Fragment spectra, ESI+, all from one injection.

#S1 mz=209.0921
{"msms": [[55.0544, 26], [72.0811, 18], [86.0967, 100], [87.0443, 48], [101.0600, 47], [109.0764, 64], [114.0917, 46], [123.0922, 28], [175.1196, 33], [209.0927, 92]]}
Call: C10H13N2O3+; most likely C10H12N2O3 as [M+H]+. No structure assigned. Estimated probability 0.83. Collision energy 30.
Peaks: m/z 55.0544 C4H7+ | m/z 72.0811 C4H10N+ | m/z 87.0443 C4H7O2+ | m/z 101.0600 C5H9O2+ | m/z 109.0764 C6H9N2+ | m/z 123.0922 C7H11N2+ (loss of C3H2O3) | m/z 209.0927 C10H13N2O3+ precursor

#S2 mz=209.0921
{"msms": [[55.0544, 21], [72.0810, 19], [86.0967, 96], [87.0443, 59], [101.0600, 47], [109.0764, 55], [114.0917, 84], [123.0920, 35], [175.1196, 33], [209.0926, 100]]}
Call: C10H13N2O3+; most likely C10H12N2O3 as [M+H]+. No structure assigned. Estimated probability 0.78. Collision energy 30.
Peaks: m/z 55.0544 C4H7+ | m/z 72.0810 C4H10N+ | m/z 87.0443 C4H7O2+ | m/z 101.0600 C5H9O2+ | m/z 109.0764 C6H9N2+ | m/z 123.0920 C7H11N2+ (loss of C3H2O3) | m/z 209.0926 C10H13N2O3+ precursor

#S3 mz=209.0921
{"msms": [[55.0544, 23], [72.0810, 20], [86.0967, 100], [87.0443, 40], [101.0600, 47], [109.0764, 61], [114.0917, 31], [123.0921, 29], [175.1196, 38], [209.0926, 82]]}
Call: C10H13N2O3+; most likely C10H12N2O3 as [M+H]+. No structure assigned. Estimated probability 0.83. Collision energy 30.
Peaks: m/z 55.0544 C4H7+ | m/z 72.0810 C4H10N+ | m/z 87.0443 C4H7O2+ | m/z 101.0600 C5H9O2+ | m/z 109.0764 C6H9N2+ | m/z 123.0921 C7H11N2+ (loss of C3H2O3) | m/z 209.0926 C10H13N2O3+ precursor

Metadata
Mass spectrometer: Thermo Orbitrap Exploris 480
Extract: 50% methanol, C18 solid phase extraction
Material: feces
Clinical group: healthy control
This injection: condition: Control; sample source: Fecal sample; chromatography: Reversed phase; CORTECS UPLC T3 (50 x 2.1mm, 1.6um)
Data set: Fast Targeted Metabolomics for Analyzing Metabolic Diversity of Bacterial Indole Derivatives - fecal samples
